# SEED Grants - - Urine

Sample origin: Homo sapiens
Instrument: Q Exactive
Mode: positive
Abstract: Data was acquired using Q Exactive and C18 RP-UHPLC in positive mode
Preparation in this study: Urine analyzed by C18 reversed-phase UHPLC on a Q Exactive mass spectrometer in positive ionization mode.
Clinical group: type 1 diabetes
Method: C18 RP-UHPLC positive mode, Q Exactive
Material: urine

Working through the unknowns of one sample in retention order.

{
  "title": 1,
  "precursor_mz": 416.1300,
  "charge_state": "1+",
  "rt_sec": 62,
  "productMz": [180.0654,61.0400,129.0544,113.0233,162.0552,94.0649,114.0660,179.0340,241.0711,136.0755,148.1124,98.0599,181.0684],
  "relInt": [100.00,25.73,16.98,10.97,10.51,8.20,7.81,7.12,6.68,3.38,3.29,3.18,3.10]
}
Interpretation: Formula candidates: C16H22N3O10+ 0.47. Small ions: 114.0660 C4H8N3O+, 113.0233 C5H5O3+, 94.0649 C6H8N+.

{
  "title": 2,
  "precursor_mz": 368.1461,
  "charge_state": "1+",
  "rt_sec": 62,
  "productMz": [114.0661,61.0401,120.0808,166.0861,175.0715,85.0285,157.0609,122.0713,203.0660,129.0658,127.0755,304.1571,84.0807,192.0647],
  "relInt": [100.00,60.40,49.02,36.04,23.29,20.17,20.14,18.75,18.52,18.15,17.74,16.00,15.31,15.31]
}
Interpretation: Fragments: 175.0715 C6H11N2O4+, 166.0861 C9H12NO2+, 157.0609 C6H9N2O3+, 120.0808 C8H10N+, 114.0661 C4H8N3O+, 85.0285 C4H5O2+. [M+H]+ of C16H21N3O7; a weak lead is Asp-Ser-Phe, NC(CC(=O)O)C(=O)NC(CO)C(=O)NC(Cc1ccccc1)C(=O)O or something close to it. Estimated probability 0.52.
Structure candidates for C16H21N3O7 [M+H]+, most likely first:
- 0.07 Asp-Ser-Phe, NC(CC(=O)O)C(=O)NC(CO)C(=O)NC(Cc1ccccc1)C(=O)O
- 0.05 Ser-Asp-Phe, NC(CO)C(=O)NC(CC(=O)O)C(=O)NC(Cc1ccccc1)C(=O)O
- 0.88 other

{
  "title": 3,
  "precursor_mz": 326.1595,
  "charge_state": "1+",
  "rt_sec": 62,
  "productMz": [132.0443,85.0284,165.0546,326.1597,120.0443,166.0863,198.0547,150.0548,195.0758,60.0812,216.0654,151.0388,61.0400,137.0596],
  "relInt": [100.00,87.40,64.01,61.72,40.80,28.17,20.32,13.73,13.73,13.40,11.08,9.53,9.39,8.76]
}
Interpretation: Fragments: 165.0546 C9H9O3+, 132.0443 C8H6NO+, 120.0443 C7H6NO+, 85.0284 C4H5O2+. Likely formula C16H23NO6 ([M+H]+, ion C16H24NO6+). Estimated probability 0.74.

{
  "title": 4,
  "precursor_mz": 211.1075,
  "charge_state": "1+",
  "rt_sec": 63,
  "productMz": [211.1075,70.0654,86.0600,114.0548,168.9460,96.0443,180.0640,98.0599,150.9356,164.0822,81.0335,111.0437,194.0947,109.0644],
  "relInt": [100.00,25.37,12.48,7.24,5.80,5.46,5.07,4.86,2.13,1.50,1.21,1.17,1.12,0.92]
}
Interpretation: Fragment formulas: 86.0600 C4H8NO+, 70.0654 C4H8N+. [M+H]+ of C10H14N2O3; a weak lead is Cyclic-Pro-hyp, O=C1C2CC(O)CN2C(=O)C2CCCN12 or something close to it. Likely class: Carboxylic acids and derivatives. Estimated probability 0.59.
Structure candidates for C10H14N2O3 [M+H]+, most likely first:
- 0.59 Cyclic-Pro-hyp, O=C1C2CC(O)CN2C(=O)C2CCCN12
- 0.41 other

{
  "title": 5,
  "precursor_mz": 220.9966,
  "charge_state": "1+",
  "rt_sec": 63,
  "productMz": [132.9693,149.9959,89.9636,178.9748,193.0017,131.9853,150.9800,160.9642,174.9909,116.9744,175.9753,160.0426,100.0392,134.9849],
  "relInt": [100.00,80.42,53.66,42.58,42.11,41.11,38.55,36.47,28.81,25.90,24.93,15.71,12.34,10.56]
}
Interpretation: Reads as inorganic or metal-containing ion. Estimated probability 0.80.

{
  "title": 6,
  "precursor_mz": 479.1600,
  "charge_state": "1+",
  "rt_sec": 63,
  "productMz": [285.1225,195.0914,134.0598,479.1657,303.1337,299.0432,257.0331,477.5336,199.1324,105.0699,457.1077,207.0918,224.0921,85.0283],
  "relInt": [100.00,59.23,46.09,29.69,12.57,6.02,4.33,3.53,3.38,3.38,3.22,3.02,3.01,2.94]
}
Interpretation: Formula candidates: C29H23N2O5+ 0.25.

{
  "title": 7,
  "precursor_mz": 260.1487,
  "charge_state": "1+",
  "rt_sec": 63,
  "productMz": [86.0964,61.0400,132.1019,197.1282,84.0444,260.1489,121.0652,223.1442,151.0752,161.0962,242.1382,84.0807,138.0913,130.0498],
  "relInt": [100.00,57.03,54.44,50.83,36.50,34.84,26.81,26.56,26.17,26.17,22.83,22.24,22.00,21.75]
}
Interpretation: Main product ions: 132.1019 C6H14NO2+, 86.0964 C5H12N+. Likely formula C12H21NO5 ([M+H]+, ion C12H22NO5+). Likely class: Carboxylic acids and derivatives. Estimated probability 0.82.

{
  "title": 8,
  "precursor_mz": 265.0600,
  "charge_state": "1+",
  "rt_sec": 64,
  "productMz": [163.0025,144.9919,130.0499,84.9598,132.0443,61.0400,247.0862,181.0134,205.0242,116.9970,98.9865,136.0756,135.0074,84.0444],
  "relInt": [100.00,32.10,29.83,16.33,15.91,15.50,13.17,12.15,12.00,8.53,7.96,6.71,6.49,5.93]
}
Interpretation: Small ions: 130.0499 C5H8NO3+, 84.0444 C4H6NO+.

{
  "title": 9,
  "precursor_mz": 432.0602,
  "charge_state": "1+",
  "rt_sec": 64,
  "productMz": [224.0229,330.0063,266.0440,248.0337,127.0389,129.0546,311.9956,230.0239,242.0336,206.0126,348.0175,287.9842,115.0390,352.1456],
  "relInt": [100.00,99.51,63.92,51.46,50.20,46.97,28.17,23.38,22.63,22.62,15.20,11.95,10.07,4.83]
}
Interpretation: Small ions: 129.0546 C6H9O3+, 127.0389 C6H7O3+, 115.0390 C5H7O3+.

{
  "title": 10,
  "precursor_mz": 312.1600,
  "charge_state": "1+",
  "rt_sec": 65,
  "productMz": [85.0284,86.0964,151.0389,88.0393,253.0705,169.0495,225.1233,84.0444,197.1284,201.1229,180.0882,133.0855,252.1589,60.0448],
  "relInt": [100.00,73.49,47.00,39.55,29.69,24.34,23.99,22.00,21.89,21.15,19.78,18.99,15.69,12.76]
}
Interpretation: Formula candidates: C19H22NO3+ 0.09. Small ions: 88.0393 C3H6NO2+, 86.0964 C5H12N+, 85.0284 C4H5O2+, 84.0444 C4H6NO+, 60.0448 C2H6NO+. Often a marker: 86.0964 (leucine or isoleucine immonium), 84.0444 (glutamate or glutamine fragment); isomers are possible.

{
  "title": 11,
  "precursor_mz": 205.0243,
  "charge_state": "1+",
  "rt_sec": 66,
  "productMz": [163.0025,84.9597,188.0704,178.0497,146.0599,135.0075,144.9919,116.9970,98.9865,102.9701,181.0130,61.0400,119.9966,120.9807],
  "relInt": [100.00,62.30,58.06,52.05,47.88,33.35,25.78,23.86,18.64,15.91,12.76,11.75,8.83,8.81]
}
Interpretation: Probably not a sample metabolite as such: calcium adduct ion, CaC3H9N4O4+. Estimated probability 0.65.

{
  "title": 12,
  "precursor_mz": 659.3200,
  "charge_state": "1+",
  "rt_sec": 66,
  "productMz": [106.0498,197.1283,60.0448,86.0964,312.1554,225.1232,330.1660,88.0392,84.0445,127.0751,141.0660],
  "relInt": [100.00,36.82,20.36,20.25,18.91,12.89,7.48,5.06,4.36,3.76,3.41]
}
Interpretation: Peaks explained: 197.1283 C10H17N2O2+, 106.0498 C3H8NO3+. Tentative composition C28H47N6O12+. Estimated probability 0.89.
Structure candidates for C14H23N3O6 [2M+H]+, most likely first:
- 0.20 CC(C)CC(NC(=O)C1CCC(=O)N1)C(=O)NC(CO)C(=O)O (in silico)
- 0.80 other

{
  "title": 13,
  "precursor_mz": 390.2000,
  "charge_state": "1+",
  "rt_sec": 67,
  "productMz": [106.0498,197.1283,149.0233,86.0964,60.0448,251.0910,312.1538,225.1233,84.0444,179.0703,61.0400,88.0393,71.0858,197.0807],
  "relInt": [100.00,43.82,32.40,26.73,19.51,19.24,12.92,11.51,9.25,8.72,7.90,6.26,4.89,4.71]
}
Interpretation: Precursor loses C6H6 to 312.1538. Small ions: 106.0498 C3H8NO3+, 88.0393 C3H6NO2+, 86.0964 C5H12N+, 84.0444 C4H6NO+, 60.0448 C2H6NO+. Often a marker: 86.0964 (leucine or isoleucine immonium); isomers are possible.

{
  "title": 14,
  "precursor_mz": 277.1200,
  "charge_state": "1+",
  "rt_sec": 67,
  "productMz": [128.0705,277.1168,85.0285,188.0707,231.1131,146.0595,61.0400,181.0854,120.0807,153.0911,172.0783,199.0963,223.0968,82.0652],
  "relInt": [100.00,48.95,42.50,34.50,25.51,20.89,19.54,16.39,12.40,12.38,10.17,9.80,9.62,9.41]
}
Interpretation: Fragments: 128.0705 C6H10NO2+, 85.0285 C4H5O2+. Tentative composition C14H17N2O4+. Estimated probability 0.76.

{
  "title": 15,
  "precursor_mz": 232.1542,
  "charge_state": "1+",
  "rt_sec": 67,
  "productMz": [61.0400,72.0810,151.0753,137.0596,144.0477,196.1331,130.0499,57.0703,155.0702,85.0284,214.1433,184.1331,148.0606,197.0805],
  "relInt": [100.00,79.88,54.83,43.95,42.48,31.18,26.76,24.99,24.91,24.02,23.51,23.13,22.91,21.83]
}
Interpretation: Fragments: 196.1331 C11H18NO2+, 151.0753 C9H11O2+, 137.0596 C8H9O2+, 72.0810 C4H10N+. Ion formula C11H22NO4+; adduct and structure open. Estimated probability 0.90.

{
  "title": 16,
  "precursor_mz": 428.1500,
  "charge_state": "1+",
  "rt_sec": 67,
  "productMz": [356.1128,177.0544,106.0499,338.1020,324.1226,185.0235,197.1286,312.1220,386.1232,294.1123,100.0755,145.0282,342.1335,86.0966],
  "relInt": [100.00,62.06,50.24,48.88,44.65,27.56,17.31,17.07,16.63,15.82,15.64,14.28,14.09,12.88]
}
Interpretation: Small ions: 106.0499 C3H8NO3+, 86.0966 C5H12N+.

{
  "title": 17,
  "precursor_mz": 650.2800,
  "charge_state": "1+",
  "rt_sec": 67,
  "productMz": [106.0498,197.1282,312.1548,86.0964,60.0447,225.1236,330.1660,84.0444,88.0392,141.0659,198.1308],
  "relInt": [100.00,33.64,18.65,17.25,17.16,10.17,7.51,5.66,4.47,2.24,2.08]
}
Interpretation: Small ions: 106.0498 C3H8NO3+, 86.0964 C5H12N+, 84.0444 C4H6NO+, 60.0447 C2H6NO+. Often a marker: 86.0964 (leucine or isoleucine immonium); isomers are possible.

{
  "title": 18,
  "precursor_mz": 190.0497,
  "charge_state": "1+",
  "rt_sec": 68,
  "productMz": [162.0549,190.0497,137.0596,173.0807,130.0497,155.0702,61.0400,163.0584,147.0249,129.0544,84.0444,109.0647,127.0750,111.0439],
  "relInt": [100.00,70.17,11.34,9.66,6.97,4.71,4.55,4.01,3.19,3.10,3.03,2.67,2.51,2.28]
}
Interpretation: Tentatively Kynurenic acid, O=C(O)c1cc(=O)c2ccccc2[nH]1 (C10H7NO3, [M+H]+). Estimated probability 0.62.
Structure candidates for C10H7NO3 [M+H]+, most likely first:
- 0.62 Kynurenic acid, O=C(O)c1cc(=O)c2ccccc2[nH]1
- 0.06 8-hydroxy-2-quinolinecarboxylic acid, O=C(O)c1ccc2cccc(O)c2n1
- 0.32 other

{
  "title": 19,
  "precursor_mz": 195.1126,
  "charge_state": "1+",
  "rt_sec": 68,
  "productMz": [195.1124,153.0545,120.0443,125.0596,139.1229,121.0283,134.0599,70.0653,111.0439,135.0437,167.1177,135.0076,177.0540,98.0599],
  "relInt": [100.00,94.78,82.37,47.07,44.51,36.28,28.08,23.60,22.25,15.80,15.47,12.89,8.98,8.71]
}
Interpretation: Main product ions: 125.0596 C7H9O2+, 120.0443 C7H6NO+. Likely formula C10H14N2O2 ([M+H]+, ion C10H15N2O2+). Estimated probability 0.74.
Structure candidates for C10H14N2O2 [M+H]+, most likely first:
- 0.11 O=C1C2CCCN2C(=O)C2CCCN12
- 0.89 other

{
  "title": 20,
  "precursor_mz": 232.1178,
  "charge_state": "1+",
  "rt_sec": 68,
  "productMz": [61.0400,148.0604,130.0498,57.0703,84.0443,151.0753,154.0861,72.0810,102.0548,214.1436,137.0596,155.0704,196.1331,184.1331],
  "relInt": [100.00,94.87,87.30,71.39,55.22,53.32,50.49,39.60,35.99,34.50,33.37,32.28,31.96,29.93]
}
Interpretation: Fragment formulas: 148.0604 C5H10NO4+, 130.0498 C5H8NO3+, 84.0443 C4H6NO+, 57.0703 C4H9+. Likely formula C10H17NO5 ([M+H]+, ion C10H18NO5+). Likely class: Carboxylic acids and derivatives. Estimated probability 0.99.
Structure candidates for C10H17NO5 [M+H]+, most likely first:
- 0.19 CC(C)CC(=O)NC(CCC(=O)O)C(=O)O
- 0.10 2-(2-methylbutanoylamino)pentanedioic acid, CCC(C)C(=O)NC(CCC(=O)O)C(=O)O
- 0.71 other

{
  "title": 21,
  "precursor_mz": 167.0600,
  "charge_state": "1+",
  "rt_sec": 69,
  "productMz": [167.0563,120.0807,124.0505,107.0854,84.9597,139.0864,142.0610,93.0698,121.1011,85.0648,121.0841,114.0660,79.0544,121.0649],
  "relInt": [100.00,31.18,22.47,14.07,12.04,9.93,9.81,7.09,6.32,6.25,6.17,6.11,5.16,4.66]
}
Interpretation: Small ions: 85.0648 C5H9O+.

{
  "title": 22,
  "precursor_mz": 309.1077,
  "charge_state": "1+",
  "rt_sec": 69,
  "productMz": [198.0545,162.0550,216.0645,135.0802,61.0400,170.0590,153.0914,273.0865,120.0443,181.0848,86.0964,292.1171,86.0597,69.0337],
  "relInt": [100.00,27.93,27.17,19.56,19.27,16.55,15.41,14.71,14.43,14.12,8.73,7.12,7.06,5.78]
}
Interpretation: Peaks explained: 216.0645 C12H10NO3+, 198.0545 C12H8NO2+, 170.0590 C11H8NO+, 162.0550 C9H8NO2+, 153.0914 C9H13O2+, 135.0802 C9H11O+. Tentative composition C14H17N2O6+. Estimated probability 0.59.
Structure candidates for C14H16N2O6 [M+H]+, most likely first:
- 0.15 2-[(4-acetamidobenzoyl)amino]pentanedioic acid, CC(=O)Nc1ccc(C(=O)NC(CCC(=O)O)C(=O)O)cc1
- 0.08 O=C(O)CNC(=O)c1cccc2c1NC1OCCCC1(O)O2 (in silico)
- 0.77 other

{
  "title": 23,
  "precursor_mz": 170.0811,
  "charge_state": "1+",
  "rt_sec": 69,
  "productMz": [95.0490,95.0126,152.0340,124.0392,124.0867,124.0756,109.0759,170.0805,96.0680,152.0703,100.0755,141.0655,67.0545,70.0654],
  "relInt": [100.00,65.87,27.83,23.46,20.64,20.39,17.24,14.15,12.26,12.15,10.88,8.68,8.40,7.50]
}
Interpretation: Main product ions: 95.0490 C6H7O+, 95.0126 C5H3O2+. Likely formula C8H11NO3 ([M+H]+, ion C8H12NO3+). Estimated probability 0.71.
Structure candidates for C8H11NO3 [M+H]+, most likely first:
- 0.11 2-[[(2E,4E)-hexa-2,4-dienoyl]amino]acetic acid, CC=CC=CC(=O)NCC(=O)O (in silico)
- 0.89 other

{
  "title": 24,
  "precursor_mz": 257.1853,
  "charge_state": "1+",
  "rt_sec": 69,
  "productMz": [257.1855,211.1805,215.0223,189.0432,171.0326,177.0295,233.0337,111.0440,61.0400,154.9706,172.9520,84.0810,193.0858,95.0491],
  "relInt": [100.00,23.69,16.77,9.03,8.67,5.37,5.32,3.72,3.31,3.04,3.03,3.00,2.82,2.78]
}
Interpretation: Ion formula C13H25N2O3+; adduct and structure open. A better scan would help confirm this.

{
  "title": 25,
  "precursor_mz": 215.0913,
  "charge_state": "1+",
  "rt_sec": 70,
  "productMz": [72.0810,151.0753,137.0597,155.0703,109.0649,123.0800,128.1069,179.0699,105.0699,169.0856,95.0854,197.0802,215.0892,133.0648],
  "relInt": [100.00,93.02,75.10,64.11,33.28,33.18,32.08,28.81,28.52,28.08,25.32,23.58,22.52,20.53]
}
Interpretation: Main product ions: 155.0703 C8H11O3+, 151.0753 C9H11O2+, 137.0597 C8H9O2+, 109.0649 C7H9O+. Likely formula C10H14O5 ([M+H]+, ion C10H15O5+). Estimated probability 0.80.

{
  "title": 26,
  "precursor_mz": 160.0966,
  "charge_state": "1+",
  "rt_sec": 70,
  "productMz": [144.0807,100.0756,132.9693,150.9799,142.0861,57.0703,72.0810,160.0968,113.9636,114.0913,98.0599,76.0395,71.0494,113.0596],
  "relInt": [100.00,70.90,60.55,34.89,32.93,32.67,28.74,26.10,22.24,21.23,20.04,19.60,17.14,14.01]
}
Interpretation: Peaks explained: 142.0861 C7H12NO2+, 100.0756 C5H10NO+. Likely formula C7H13NO3 ([M+H]+, ion C7H14NO3+). Estimated probability 0.97.
Structure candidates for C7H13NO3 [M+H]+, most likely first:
- 0.08 Gly-C5:0, CCCCC(=O)NCC(=O)O
- 0.04 Isovalerylglycine, CC(C)CC(=O)NCC(=O)O
- 0.03 2-methylbutyrylglycine, CCC(C)C(=O)NCC(=O)O
- 0.85 other

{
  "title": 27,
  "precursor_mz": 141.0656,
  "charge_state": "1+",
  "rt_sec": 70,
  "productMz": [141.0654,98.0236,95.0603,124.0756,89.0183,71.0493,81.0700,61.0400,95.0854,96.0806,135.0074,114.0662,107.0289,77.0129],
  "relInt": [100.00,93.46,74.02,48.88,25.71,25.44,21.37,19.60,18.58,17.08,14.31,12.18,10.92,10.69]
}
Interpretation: Fragments: 98.0236 C4H4NO2+, 95.0603 C5H7N2+, 71.0493 C4H7O+. Likely formula C6H8N2O2 ([M+H]+, ion C6H9N2O2+). Estimated probability 0.89.

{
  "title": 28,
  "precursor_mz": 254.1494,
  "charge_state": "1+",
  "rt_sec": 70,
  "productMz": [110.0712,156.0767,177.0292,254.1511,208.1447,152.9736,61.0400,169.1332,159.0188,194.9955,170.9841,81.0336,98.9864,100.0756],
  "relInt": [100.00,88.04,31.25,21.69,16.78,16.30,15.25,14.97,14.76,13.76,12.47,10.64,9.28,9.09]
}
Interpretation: Main product ions: 156.0767 C6H10N3O2+, 110.0712 C5H8N3+. [M+H]+ of C12H19N3O3; probably 2-(hexanoylamino)-3-(1H-imidazol-5-yl)propanoic acid, CCCCCC(=O)NC(Cc1cnc[nH]1)C(=O)O or a near isomer. Likely class: Carboxylic acids and derivatives. Estimated probability 0.86.
Structure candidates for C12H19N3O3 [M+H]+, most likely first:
- 0.23 2-(hexanoylamino)-3-(1H-imidazol-5-yl)propanoic acid, CCCCCC(=O)NC(Cc1cnc[nH]1)C(=O)O
- 0.77 other

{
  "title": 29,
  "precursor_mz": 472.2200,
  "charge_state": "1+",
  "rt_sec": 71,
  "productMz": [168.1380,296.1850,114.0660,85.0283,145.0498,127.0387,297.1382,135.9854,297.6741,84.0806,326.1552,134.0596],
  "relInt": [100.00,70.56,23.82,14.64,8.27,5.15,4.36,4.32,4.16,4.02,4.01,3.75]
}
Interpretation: Small ions: 114.0660 C4H8N3O+, 85.0283 C4H5O2+.
